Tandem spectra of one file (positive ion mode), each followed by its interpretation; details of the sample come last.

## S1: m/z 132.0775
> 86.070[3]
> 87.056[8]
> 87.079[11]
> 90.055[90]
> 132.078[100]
Likely Creatine, CN(CC(=O)O)C(=N)N (C4H9N3O2, [M+H]+). A better scan would help confirm this. Confidence 0.79. Elutes at 0.3 min.
Assigned peaks: 87.056: C3H7N2O+ loss of CH3NO; 90.055: C3H8NO2+ loss of CH2N2; 132.078: C4H10N3O2+ precursor
Structure candidates for C4H9N3O2 [M+H]+, most likely first: Creatine, CN(CC(=O)O)C(=N)N 79%; other 21%

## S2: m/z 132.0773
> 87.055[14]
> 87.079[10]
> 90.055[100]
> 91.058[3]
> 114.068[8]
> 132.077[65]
Likely Creatine, CN(CC(=O)O)C(=N)N (C4H9N3O2, [M+H]+). Likely class: Carboxylic acids and derivatives. Confidence 0.86. Elutes at 0.3 min.
Assigned peaks: 87.055: C3H7N2O+ loss of CH3NO; 90.055: C3H8NO2+ loss of CH2N2; 114.068: C4H8N3O+ loss of H2O; 132.077: C4H10N3O2+ precursor
Structure candidates for C4H9N3O2 [M+H]+, most likely first: Creatine, CN(CC(=O)O)C(=N)N 86%; other 14%

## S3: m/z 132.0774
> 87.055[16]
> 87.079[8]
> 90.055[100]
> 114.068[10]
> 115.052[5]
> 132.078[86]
Likely Creatine, CN(CC(=O)O)C(=N)N (C4H9N3O2, [M+H]+). Confidence 0.86. Elutes at 0.3 min.
Assigned peaks: 87.055: C3H7N2O+ loss of CH3NO; 90.055: C3H8NO2+ loss of CH2N2; 114.068: C4H8N3O+ loss of H2O; 115.052: C4H7N2O2+ loss of NH3; 132.078: C4H10N3O2+ precursor
Structure candidates for C4H9N3O2 [M+H]+, most likely first: Creatine, CN(CC(=O)O)C(=N)N 86%; other 14%

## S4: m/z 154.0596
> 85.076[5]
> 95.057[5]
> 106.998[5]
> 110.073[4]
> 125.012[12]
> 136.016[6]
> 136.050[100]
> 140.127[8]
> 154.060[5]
Likely formula C4H9N3O2 ([M+Na]+, ion C4H9N3NaO2+). A better scan would help confirm this. Confidence 0.77. Elutes at 0.3 min.
Assigned peaks: 85.076: C4H9N2+ loss of NNaO2; 95.057: C3H8N2Na+ loss of CHNO2; 136.050: C4H7N3NaO+ loss of H2O; 154.060: C4H9N3NaO2+ precursor
Structure candidates for C4H9N3O2 [M+Na]+, most likely first: Creatine, CN(CC(=O)O)C(=N)N 18%; 2-carbamimidamidopropanoic acid, CC(NC(=N)N)C(=O)O 4%; other 78%

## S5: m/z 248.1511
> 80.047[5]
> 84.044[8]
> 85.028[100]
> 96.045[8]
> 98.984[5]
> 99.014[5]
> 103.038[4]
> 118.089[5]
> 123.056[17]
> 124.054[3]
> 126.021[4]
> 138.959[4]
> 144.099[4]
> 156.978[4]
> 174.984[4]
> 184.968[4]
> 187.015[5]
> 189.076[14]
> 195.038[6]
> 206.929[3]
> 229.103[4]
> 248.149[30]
The ion is C11H22NO5+. Likely class: Fatty Acyls. A better scan would help confirm this. Confidence 0.98. Elutes at 0.4 min.
Assigned peaks: 84.044: C4H6NO+; 85.028: C4H5O2+; 96.045: C5H6NO+; 103.038: C4H7O3+; 189.076: C8H13O5+ loss of C3H9N; 248.149: C11H22NO5+ precursor

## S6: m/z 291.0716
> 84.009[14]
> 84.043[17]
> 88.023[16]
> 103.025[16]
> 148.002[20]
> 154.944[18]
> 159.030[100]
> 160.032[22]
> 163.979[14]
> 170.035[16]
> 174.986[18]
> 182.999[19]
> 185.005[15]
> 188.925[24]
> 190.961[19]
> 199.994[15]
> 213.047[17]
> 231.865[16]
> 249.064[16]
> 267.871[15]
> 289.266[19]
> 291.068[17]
Tentatively Inosine, O=c1nc[nH]c2c1ncn2C1OC(CO)C(O)C1O (C10H12N4O5, [M+Na]+). Likely class: Purine nucleosides. A better scan would help confirm this. Confidence 0.68. Elutes at 0.4 min.
Assigned peaks: 84.009: C3H2NO2+; 174.986: C4N4NaO3+; 213.047: C6H10N2NaO5+ loss of C4H2N2; 249.064: C10H9N4O4+ loss of H3NaO; 291.068: C10H12N4NaO5+ precursor
Structure candidates for C10H12N4O5 [M+Na]+, most likely first: Inosine, O=c1nc[nH]c2c1ncn2C1OC(CO)C(O)C1O 68%; Allopurinol riboside, OCC1OC(n2ncc3c(O)ncnc32)C(O)C1O 4%; other 28%

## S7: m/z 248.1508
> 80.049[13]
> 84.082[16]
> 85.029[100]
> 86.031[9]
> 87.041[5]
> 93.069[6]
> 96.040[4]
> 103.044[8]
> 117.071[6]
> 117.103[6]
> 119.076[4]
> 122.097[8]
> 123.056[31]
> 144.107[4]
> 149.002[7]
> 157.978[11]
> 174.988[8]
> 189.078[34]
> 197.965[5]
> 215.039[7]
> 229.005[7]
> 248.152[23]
Tentatively the lipid CAR 4:0;O (C11H21NO5, [M+H]+). A better scan would help confirm this. Confidence 0.54. Elutes at 0.4 min.
Assigned peaks: 80.049: C5H6N+; 84.082: C5H10N+; 85.029: C4H5O2+; 93.069: C7H9+; 117.071: C9H9+; 122.097: C8H12N+; 248.152: C11H22NO5+ precursor

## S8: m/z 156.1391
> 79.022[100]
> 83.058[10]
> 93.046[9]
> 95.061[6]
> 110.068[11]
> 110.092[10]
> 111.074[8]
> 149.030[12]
Best ion formula, uncertain: C9H18NO+. Much of the strong signal is not assigned to this ion. Elutes at 0.5 min.

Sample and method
Species: Mus musculus
MS platform: maXis
Preparation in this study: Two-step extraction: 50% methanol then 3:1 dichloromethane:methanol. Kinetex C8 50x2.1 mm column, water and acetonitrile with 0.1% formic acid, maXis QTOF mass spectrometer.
Run details: material: heart tissue; health: acute Trypanosoma cruzi infection (Chagas disease)
Project: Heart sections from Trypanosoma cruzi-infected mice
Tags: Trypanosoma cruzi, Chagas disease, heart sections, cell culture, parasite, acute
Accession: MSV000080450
